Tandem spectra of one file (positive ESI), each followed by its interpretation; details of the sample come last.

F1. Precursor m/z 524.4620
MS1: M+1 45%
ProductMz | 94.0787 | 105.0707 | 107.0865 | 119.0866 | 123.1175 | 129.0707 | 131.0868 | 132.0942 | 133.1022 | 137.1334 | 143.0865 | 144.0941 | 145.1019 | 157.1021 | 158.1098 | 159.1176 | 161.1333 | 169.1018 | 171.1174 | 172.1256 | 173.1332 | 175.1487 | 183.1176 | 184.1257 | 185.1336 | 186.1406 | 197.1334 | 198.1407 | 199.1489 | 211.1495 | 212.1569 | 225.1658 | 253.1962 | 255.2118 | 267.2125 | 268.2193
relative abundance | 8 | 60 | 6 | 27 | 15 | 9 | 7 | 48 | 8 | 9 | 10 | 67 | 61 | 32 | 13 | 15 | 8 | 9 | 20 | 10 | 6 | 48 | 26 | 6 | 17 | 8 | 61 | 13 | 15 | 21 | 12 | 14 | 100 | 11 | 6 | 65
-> By mass alone: 161.1333 C12H17+, 159.1176 C12H15+, 157.1021 C12H13+, 145.1019 C11H13+, 143.0865 C11H11+, 137.1334 C10H17+, 133.1022 C10H13+, 131.0868 C10H11+, 129.0707 C10H9+, 123.1175 C9H15+, 119.0866 C9H11+, 107.0865 C8H11+, 105.0707 C8H9+. Eluted at 843 s. Collision energy 25.

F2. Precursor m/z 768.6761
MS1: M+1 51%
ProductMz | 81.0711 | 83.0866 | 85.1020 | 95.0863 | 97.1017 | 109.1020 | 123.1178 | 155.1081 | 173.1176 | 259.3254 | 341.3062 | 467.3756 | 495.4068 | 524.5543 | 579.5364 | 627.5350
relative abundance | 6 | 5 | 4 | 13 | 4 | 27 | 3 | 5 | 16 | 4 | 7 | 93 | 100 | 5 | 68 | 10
annotation | C6H9+ | C6H11+ | C6H13+ | C7H11+ | C7H13+ | C8H13+ | - | C9H15O2+ | - | - | - | C28H51O5+ | C30H55O5+ | - | - | -
-> Tentative composition C46H90NO7+. Eluted at 844 s. Collision energy 25.

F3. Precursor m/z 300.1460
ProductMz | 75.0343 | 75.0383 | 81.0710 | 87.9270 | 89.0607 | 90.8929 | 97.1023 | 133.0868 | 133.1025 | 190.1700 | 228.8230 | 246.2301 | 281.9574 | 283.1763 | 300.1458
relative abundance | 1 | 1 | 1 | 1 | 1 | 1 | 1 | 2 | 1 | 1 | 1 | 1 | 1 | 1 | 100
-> Tentative composition C14H22NO6+. The call may need more than this one scan. Eluted at 844 s. Collision energy 25.

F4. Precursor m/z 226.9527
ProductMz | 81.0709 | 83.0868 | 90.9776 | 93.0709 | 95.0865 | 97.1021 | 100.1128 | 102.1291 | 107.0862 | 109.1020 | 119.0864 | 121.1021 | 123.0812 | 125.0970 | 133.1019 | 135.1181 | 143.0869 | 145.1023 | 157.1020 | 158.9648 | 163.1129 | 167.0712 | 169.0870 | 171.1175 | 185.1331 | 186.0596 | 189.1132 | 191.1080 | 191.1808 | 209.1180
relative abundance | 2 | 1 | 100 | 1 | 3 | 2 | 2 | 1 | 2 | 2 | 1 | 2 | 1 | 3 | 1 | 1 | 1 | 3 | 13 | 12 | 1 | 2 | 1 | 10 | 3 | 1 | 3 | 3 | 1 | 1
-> Probably not a sample metabolite as such: salt cluster ion, C3HO4F3Na3+. (p = 0.97) The spectrum may be mixed. Eluted at 845 s. Collision energy 25.

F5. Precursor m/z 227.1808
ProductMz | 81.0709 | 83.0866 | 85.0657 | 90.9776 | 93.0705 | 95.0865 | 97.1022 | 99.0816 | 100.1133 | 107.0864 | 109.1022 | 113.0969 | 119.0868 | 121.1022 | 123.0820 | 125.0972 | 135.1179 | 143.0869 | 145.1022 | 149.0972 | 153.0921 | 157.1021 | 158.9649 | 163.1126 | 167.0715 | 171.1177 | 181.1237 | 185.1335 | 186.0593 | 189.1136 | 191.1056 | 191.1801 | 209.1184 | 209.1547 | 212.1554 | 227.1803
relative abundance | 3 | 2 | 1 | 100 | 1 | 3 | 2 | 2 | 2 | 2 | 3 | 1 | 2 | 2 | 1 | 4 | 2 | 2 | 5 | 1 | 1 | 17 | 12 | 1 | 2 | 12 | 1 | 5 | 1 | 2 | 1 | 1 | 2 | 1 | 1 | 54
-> Composition C17H23+; not identified further. Much of the strong signal is not assigned to this ion. The spectrum may be mixed. Eluted at 846 s. Collision energy 25.

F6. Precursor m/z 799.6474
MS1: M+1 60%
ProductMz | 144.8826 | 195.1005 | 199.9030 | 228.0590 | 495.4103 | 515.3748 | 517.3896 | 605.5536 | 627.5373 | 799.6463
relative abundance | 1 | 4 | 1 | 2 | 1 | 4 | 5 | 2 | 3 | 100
annotation | - | C9H16NaO3+ | - | - | C30H55O5+ | C30H52NaO5+ | C30H54NaO5+ | - | C39H72NaO4+ | C48H88NaO7+ (precursor)
-> Tentative composition C48H88NaO7+. Eluted at 846 s. Collision energy 25.

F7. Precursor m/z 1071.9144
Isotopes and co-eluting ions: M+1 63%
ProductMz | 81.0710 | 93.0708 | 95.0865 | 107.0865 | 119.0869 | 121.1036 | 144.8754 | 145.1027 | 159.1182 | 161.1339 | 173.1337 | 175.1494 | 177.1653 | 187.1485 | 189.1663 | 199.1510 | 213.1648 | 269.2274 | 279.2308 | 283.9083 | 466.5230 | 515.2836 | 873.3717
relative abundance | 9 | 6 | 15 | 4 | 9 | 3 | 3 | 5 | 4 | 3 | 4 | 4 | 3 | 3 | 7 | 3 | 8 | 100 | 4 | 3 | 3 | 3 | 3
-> Tentative composition C72H120NaO4+. Eluted at 847 s. Collision energy 25.

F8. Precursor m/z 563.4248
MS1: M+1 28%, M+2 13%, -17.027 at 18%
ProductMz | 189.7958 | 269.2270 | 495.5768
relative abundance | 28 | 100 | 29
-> Tentative composition C36H60KO2+. Another ion of the same compound would help confirm this. Eluted at 848 s. Collision energy 25.

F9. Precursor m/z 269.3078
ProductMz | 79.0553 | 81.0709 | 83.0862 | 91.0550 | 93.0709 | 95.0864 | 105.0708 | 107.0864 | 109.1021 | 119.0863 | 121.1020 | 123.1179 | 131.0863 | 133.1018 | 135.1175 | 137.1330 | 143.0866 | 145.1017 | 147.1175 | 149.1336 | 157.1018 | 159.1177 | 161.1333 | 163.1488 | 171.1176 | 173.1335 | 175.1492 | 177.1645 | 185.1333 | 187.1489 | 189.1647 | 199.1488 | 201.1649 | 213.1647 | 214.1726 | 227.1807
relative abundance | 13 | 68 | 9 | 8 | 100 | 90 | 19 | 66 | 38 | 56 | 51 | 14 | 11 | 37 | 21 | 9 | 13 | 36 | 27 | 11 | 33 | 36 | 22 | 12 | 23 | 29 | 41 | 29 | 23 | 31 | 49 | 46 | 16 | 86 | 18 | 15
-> No confident match or formula. The spectrum may be mixed. Eluted at 848 s. Collision energy 25.

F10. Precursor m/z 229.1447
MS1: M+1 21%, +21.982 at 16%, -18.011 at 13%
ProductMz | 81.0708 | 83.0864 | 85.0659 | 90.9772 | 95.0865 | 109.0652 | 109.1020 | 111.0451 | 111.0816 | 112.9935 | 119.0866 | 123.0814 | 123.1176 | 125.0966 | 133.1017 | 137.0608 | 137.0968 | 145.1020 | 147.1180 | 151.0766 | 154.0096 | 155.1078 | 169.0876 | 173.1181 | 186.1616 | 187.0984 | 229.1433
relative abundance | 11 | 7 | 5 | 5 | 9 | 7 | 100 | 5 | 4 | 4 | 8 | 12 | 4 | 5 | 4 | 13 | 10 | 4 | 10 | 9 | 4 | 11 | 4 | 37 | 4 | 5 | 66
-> Ranked ion formulas (unconfirmed): C12H21O4+ 0.86. The first would be C12H20O4 as [M+H]+. Assuming C12H21O4+: peaks explained: 187.0984 C9H15O4+, 173.1181 C9H17O3+, 169.0876 C9H13O3+, 155.1078 C9H15O2+, 151.0766 C9H11O2+, 147.1180 C11H15+, 137.0968 C9H13O+, 133.1017 C10H13+, 125.0966 C8H13O+, 123.1176 C9H15+, 123.0814 C8H11O+, 119.0866 C9H11+, 111.0451 C6H7O2+, 109.1020 C8H13+, 109.0652 C7H9O+, 95.0865 C7H11+, 85.0659 C5H9O+, 83.0864 C6H11+, 81.0708 C6H9+. Eluted at 849 s. Collision energy 25.

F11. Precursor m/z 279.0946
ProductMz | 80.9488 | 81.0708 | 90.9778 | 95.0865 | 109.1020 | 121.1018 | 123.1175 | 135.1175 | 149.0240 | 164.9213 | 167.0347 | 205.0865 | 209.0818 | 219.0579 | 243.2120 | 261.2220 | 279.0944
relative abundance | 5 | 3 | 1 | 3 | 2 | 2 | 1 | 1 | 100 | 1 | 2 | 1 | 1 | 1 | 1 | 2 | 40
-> Tentative composition C18H16OP+. Much of the strong signal is not assigned to this ion. The spectrum may be mixed. Eluted at 849 s. Collision energy 25.

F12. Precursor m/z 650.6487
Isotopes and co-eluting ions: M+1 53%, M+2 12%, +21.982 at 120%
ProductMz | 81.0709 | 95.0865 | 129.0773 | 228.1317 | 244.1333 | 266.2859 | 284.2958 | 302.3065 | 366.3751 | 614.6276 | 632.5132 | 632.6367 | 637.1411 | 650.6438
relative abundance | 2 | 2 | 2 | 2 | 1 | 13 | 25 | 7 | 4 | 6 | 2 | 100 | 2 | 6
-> Composition C42H84NO3+; not identified further. Eluted at 850 s. Collision energy 25.

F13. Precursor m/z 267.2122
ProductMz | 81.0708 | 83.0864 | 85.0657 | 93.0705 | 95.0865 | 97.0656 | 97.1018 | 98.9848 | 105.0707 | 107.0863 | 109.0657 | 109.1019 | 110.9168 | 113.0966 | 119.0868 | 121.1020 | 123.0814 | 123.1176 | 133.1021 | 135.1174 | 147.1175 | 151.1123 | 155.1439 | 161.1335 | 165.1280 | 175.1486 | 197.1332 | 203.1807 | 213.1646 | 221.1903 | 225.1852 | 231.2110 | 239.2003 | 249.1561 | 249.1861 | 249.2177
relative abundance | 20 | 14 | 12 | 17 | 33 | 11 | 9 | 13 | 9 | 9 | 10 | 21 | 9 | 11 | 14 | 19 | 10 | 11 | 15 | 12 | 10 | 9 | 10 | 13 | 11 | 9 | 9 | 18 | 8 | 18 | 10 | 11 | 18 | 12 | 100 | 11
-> Composition C20H27+; not identified further. A better scan would help confirm this. The spectrum may be mixed. Eluted at 850 s. Collision energy 25.

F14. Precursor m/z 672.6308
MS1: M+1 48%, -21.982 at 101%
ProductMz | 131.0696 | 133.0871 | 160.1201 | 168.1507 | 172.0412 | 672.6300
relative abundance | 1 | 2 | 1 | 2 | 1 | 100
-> Composition C42H83NNaO3+; not identified further. Another ion of the same compound would help confirm this. Eluted at 851 s. Collision energy 25.

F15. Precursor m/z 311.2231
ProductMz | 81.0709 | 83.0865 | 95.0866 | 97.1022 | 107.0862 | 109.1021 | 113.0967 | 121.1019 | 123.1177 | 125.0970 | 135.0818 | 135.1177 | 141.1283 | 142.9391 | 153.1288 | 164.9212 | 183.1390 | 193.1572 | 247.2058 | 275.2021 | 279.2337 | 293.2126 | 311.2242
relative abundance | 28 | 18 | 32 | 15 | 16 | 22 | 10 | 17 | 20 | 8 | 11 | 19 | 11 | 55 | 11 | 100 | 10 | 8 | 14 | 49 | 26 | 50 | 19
annotation | C6H9+ | C6H11+ | C7H11+ | C7H13+ | C8H11+ | C8H13+ | C7H13O+ | C9H13+ | C9H15+ | C8H13O+ | C9H11O+ | C10H15+ | C9H17O+ | - | C10H17O+ | - | C11H19O2+ | - | - | C18H27O2+ loss of 2 H2O | - | C18H29O3+ loss of H2O | C18H31O4+ (precursor)
-> Composition C18H31O4+; not identified further. (p = 0.97) The spectrum may be mixed. Eluted at 852 s. Collision energy 25.

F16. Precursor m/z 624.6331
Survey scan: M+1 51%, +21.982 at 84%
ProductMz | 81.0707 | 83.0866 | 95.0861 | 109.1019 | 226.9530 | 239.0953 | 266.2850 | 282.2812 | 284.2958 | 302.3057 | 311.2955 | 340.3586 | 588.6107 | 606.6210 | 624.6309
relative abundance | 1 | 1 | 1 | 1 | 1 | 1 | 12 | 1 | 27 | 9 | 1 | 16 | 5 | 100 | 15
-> Composition C40H82NO3+; not identified further. Eluted at 852 s. Collision energy 25.

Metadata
Species: Mus musculus
Instrument: Thermo Q Exactive Plus Orbitrap
This injection: genotype: wild type; time: 16 weeks; treatment: high-fat diet; material: liver; method: positive mode, reversed phase C18; chromatography: Reversed phase; ACQUITY UPLC CSH C18 (100 x 2.1mm,1.7um)
Dataset: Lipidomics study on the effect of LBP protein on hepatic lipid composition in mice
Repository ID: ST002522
